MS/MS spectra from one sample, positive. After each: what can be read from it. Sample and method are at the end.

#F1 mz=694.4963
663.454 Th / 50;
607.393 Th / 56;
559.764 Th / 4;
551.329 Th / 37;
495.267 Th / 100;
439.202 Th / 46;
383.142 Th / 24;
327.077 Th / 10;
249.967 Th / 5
Losses from the precursor: CH5N to 663.454. Tentative formulas, best first: C43H69NO4P+ (score 0.11, explains 91%). Elutes at 22.1 min.

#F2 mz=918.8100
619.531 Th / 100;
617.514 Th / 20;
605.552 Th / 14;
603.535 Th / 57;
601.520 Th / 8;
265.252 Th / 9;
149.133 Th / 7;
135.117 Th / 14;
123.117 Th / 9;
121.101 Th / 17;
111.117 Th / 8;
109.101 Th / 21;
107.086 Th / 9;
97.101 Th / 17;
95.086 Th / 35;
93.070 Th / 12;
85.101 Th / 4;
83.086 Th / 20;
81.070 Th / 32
Tentative composition C57H108NO7+. Elutes at 22.7 min.
Annotated peaks: 619.531 C39H71O5+ | 617.514 C39H69O5+ | 605.552 C39H73O4+ | 603.535 C39H71O4+ | 601.520 C39H69O4+ | 265.252 C18H33O+ | 149.133 C11H17+ | 135.117 C10H15+ | 123.117 C9H15+ | 121.101 C9H13+ | 111.117 C8H15+ | 109.101 C8H13+ | 107.086 C8H11+ | 97.101 C7H13+ | 95.086 C7H11+ | 93.070 C7H9+ | 85.101 C6H13+ | 83.086 C6H11+ | 81.070 C6H9+

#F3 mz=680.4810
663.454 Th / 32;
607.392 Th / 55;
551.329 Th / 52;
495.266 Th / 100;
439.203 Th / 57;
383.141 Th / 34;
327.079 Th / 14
[M+NH4]+ of C42H63O4P, probably Tris(2,4-di-tert-butylphenyl)phosphate, CC(C)(C)c1ccc(OP(=O)(Oc2ccc(C(C)(C)C)cc2C(C)(C)C)Oc2ccc(C(C)(C)C)cc2C(C)(C)C)c(C(C)(C)C)c1. Likely class: Organic phosphoric acids and derivatives. Elutes at 22.0 min.
Chance of each structure for C42H63O4P [M+NH4]+: 84% Tris(2,4-di-tert-butylphenyl)phosphate, CC(C)(C)c1ccc(OP(=O)(Oc2ccc(C(C)(C)C)cc2C(C)(C)C)Oc2ccc(C(C)(C)C)cc2C(C)(C)C)c(C(C)(C)C)c1 | 16% something else
Annotated peaks: 663.454 C42H64O4P+ (NH3 lost) | 607.392 C38H56O4P+ (C4H11N lost) | 551.329 C34H48O4P+ (C8H19N lost) | 495.266 C30H40O4P+ (C12H27N lost) | 439.203 C26H32O4P+ | 383.141 C22H24O4P+ | 327.079 C18H16O4P+

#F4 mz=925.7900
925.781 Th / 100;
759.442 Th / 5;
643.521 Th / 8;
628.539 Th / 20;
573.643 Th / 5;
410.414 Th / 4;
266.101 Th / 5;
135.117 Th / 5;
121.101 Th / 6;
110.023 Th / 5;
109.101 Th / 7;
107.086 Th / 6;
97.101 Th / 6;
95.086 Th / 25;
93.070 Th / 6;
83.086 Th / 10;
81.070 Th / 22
Tentative composition C57H106NaO7+. Elutes at 22.8 min.
Annotated peaks: 925.781 C57H106NaO7+ precursor | 135.117 C10H15+ | 121.101 C9H13+ | 109.101 C8H13+ | 107.086 C8H11+ | 97.101 C7H13+ | 95.086 C7H11+ | 93.070 C7H9+ | 83.086 C6H11+ | 81.070 C6H9+

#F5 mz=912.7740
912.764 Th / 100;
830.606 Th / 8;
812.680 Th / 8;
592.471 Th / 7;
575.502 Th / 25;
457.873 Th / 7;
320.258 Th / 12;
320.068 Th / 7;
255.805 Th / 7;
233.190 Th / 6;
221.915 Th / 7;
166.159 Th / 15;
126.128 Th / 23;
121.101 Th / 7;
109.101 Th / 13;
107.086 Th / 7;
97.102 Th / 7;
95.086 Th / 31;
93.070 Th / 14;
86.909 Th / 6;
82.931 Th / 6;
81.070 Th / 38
Small ions: 166.159 C11H20N+, 126.128 C8H16N+, 121.101 C9H13+, 109.101 C8H13+, 107.086 C8H11+, 97.102 C7H13+, 95.086 C7H11+, 93.070 C7H9+, 81.070 C6H9+. Elutes at 22.1 min.

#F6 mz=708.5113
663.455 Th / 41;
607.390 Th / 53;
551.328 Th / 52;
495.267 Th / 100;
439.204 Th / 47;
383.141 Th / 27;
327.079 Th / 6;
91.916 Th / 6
Losses from the precursor: C2H7N to 663.455. Tentative formulas, best first: C44H71NO4P+ (score 0.11, explains 85%). Elutes at 22.1 min.

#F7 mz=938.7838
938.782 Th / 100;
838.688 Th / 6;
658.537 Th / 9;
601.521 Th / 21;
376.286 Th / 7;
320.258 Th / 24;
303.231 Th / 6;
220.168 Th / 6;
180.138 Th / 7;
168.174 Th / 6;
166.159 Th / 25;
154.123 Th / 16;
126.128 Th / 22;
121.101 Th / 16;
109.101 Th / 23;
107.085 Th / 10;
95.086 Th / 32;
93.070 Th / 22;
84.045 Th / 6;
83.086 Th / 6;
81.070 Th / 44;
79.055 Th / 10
Tentative composition C59H104NO7+. Elutes at 21.7 min.
Annotated peaks: 938.782 C59H104NO7+ precursor | 838.688 C57H90O4+• | 601.521 C39H69O4+ | 376.286 C23H38NO3+ | 320.258 C20H34NO2+ | 303.231 C20H31O2+ | 180.138 C11H18NO+ | 168.174 C11H22N+ | 166.159 C11H20N+ | 154.123 C9H16NO+ | 126.128 C8H16N+ | 121.101 C9H13+ | 109.101 C8H13+ | 107.085 C8H11+ | 95.086 C7H11+ | 93.070 C7H9+ | 84.045 C4H6NO+ | 83.086 C6H11+ | 81.070 C6H9+ | 79.055 C6H7+

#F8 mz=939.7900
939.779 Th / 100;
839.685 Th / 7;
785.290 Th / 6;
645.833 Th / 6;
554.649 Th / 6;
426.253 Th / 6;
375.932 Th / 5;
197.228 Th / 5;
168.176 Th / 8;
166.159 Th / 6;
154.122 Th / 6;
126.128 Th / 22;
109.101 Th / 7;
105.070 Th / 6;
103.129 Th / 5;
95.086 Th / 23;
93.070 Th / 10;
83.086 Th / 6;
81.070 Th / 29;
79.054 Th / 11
Small ions: 166.159 C11H20N+, 126.128 C8H16N+, 109.101 C8H13+, 105.070 C8H9+, 95.086 C7H11+, 93.070 C7H9+, 83.086 C6H11+, 81.070 C6H9+, 79.054 C6H7+. Elutes at 22.2 min.

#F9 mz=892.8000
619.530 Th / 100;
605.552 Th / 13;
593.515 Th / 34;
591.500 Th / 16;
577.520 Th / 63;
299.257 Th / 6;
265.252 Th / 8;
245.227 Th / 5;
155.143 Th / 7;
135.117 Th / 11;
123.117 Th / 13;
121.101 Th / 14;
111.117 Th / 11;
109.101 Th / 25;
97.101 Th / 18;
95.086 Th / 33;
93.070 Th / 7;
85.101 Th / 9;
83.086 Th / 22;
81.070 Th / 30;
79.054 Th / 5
Tentative composition C55H106NO7+. Elutes at 22.9 min.
Annotated peaks: 619.530 C39H71O5+ | 605.552 C39H73O4+ | 593.515 C37H69O5+ | 591.500 C37H67O5+ | 577.520 C37H69O4+ | 299.257 C18H35O3+ | 265.252 C18H33O+ | 245.227 C18H29+ | 155.143 C10H19O+ | 135.117 C10H15+ | 123.117 C9H15+ | 121.101 C9H13+ | 111.117 C8H15+ | 109.101 C8H13+ | 97.101 C7H13+ | 95.086 C7H11+ | 93.070 C7H9+ | 85.101 C6H13+ | 83.086 C6H11+ | 81.070 C6H9+ | 79.054 C6H7+

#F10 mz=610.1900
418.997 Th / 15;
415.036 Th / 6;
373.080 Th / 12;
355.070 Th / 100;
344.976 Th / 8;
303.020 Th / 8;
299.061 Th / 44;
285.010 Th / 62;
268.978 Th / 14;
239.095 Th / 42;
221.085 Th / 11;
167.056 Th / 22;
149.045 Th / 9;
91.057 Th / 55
Likely siloxane background ion. Elutes at 21.9 min.

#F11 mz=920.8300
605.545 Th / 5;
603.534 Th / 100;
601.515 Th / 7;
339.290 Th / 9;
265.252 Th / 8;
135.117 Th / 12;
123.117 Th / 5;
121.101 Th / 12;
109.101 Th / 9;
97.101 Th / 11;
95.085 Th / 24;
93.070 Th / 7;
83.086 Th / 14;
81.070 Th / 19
Ion C57H110NO7+, likely [M+NH4]+ of C57H106O7; structure open. Elutes at 22.3 min.
Annotated peaks: 603.534 C39H71O4+ | 339.290 C21H39O3+ | 265.252 C18H33O+ | 135.117 C10H15+ | 123.117 C9H15+ | 121.101 C9H13+ | 109.101 C8H13+ | 97.101 C7H13+ | 95.085 C7H11+ | 93.070 C7H9+ | 83.086 C6H11+ | 81.070 C6H9+

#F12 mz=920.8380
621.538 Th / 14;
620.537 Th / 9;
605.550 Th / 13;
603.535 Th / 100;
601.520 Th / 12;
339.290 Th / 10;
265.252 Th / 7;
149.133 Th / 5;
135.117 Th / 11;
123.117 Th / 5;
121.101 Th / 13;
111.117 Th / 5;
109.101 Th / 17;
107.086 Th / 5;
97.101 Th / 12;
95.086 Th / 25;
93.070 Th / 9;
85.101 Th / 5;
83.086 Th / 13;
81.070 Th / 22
Small ions: 149.133 C11H17+, 135.117 C10H15+, 121.101 C9H13+, 109.101 C8H13+, 97.101 C7H13+, 95.086 C7H11+, 93.070 C7H9+, 83.086 C6H11+, 81.070 C6H9+. Elutes at 22.9 min.

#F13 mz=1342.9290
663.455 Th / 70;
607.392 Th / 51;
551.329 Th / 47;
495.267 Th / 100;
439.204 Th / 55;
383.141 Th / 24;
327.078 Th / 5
Ion C84H130NO8P2+, likely [2M+NH4]+ of C42H63O4P; structure open. Another ion of the same compound would help confirm this. Elutes at 22.1 min.

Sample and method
Organism: Serratia plymuthica
Mass spectrometer: Q-Exactive
Preparation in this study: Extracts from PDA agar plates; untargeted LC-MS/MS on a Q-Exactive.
Medium: PDA agar
Treatment: monoculture
Project: Fusarium - Serratia Interaction
